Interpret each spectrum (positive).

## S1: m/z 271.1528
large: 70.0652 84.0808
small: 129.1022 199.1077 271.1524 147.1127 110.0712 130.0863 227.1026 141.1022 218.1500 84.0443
Low-mass fragments fit 147.1127 C6H15N2O2+, 129.1022 C6H13N2O+, 110.0712 C5H8N3+, 84.0808 C5H10N+, 70.0652 C4H8N+. Commonly read as 84.0808 (lysine or pipecolate immonium), 70.0652 (proline immonium), though other structures fit. Candidate ion formulas, none certain: C8H24N4O4P+ (score 0.14, explains 89%). Eluted at 21 s.

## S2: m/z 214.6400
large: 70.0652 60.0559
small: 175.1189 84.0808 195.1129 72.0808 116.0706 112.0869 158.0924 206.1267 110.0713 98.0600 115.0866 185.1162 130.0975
No confident match or formula. Eluted at 22 s.

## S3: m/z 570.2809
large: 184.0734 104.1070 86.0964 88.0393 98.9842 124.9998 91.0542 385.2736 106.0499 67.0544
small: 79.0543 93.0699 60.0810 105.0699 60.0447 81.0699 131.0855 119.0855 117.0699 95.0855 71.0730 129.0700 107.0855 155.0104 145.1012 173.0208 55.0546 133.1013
Tentatively the lipid LPS 22:6 (C28H44NO9P, [M+H]+). A better scan would help confirm this. (p = 0.58). Eluted at 181 s.
Assigned peaks: m/z 385.2736 C25H37O3+; m/z 184.0734 C5H15NO4P+; m/z 173.0208 C3H10O6P+; m/z 155.0104 C3H8O5P+; m/z 145.1012 C11H13+; m/z 133.1013 C10H13+; m/z 131.0855 C10H11+; m/z 129.0700 C10H9+; m/z 124.9998 C2H6O4P+; m/z 119.0855 C9H11+; m/z 117.0699 C9H9+; m/z 107.0855 C8H11+; m/z 106.0499 C3H8NO3+; m/z 105.0699 C8H9+; m/z 104.1070 C5H14NO+; m/z 98.9842 H4O4P+; m/z 95.0855 C7H11+; m/z 93.0699 C7H9+; m/z 91.0542 C7H7+; m/z 88.0393 C3H6NO2+; m/z 86.0964 C5H12N+; m/z 81.0699 C6H9+; m/z 79.0543 C6H7+; m/z 67.0544 C5H7+; m/z 60.0810 C3H10N+; m/z 60.0447 C2H6NO+; m/z 55.0546 C4H7+

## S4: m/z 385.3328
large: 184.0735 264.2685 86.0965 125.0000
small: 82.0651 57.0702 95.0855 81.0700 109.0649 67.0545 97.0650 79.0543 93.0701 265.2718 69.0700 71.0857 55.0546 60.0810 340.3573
Low-mass fragments fit 109.0649 C7H9O+, 97.0650 C6H9O+, 95.0855 C7H11+, 93.0701 C7H9+, 86.0965 C5H12N+, 82.0651 C5H8N+, 81.0700 C6H9+, 79.0543 C6H7+, 71.0857 C5H11+, 69.0700 C5H9+, 67.0545 C5H7+, 60.0810 C3H10N+, 57.0702 C4H9+, 55.0546 C4H7+. Eluted at 272 s.

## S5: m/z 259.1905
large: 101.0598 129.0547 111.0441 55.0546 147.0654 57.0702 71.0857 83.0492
Likely Mono(2-ethylhexyl) adipate, CCCCC(CC)COC(=O)CCCCC(=O)O or a close isomer (C14H26O4, [M+H]+). Class: Fatty Acyls. (p = 0.83). Eluted at 284 s.
Ranked candidates for C14H26O4 [M+H]+: Mono(2-ethylhexyl) adipate, CCCCC(CC)COC(=O)CCCCC(=O)O (0.33); Diisobutyl adipate, CC(C)COC(=O)CCCCC(=O)OCC(C)C (0.04); other (0.63)
Assigned peaks: m/z 147.0654 C6H11O4+; m/z 129.0547 C6H9O3+; m/z 111.0441 C6H7O2+; m/z 101.0598 C5H9O2+; m/z 83.0492 C5H7O+; m/z 71.0857 C5H11+; m/z 57.0702 C4H9+; m/z 55.0546 C4H7+

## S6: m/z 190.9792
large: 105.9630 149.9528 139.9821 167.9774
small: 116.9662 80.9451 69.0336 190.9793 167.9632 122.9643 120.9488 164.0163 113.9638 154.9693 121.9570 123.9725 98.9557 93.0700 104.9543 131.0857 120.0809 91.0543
Reads as inorganic or metal-containing ion. (p = 0.80). Eluted at 359 s.

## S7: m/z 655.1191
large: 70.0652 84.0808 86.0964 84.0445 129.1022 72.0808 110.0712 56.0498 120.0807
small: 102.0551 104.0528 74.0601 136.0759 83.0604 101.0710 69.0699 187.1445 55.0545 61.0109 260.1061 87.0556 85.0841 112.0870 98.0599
Low-mass fragments fit 136.0759 C8H10NO+, 129.1022 C6H13N2O+, 120.0807 C8H10N+, 110.0712 C5H8N3+, 102.0551 C4H8NO2+, 101.0710 C4H9N2O+, 86.0964 C5H12N+, 84.0808 C5H10N+, 84.0445 C4H6NO+, 83.0604 C4H7N2+, 74.0601 C3H8NO+, 72.0808 C4H10N+, 70.0652 C4H8N+, 69.0699 C5H9+, 56.0498 C3H6N+, 55.0545 C4H7+. Commonly read as 120.0807 (phenylalanine immonium), 110.0712 (histidine immonium), 86.0964 (leucine or isoleucine immonium), though other structures fit. Eluted at 367 s.

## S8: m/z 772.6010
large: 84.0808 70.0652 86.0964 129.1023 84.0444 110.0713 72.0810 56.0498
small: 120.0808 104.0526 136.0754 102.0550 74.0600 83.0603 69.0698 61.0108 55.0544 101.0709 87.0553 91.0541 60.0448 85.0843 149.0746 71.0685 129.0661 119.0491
Low-mass fragments fit 136.0754 C8H10NO+, 129.1023 C6H13N2O+, 120.0808 C8H10N+, 110.0713 C5H8N3+, 102.0550 C4H8NO2+, 101.0709 C4H9N2O+, 91.0541 C7H7+, 87.0553 C3H7N2O+, 86.0964 C5H12N+, 84.0808 C5H10N+, 84.0444 C4H6NO+, 83.0603 C4H7N2+, 74.0600 C3H8NO+, 72.0810 C4H10N+, 70.0652 C4H8N+, 69.0698 C5H9+, 56.0498 C3H6N+, 55.0544 C4H7+. Commonly read as 120.0808 (phenylalanine immonium), 110.0713 (histidine immonium), 86.0964 (leucine or isoleucine immonium), though other structures fit. Eluted at 375 s.

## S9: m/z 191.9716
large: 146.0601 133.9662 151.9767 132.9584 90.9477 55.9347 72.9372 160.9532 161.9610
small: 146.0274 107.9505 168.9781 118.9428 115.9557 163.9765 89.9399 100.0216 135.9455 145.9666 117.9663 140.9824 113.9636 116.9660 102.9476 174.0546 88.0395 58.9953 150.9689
Reads as inorganic or metal-containing ion. (p = 0.80). Eluted at 405 s.

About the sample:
Organism: Mus musculus
Acquired on: Q Exactive
Preparation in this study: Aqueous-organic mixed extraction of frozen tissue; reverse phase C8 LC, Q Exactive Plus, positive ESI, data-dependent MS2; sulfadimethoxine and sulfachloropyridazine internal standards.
Material: cecum tissue
Treatment: uninfected control
Health: healthy
Time: 89 days post infection
Method: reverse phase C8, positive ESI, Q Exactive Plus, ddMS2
Title: Mice GIMap Large-Intestine Positive
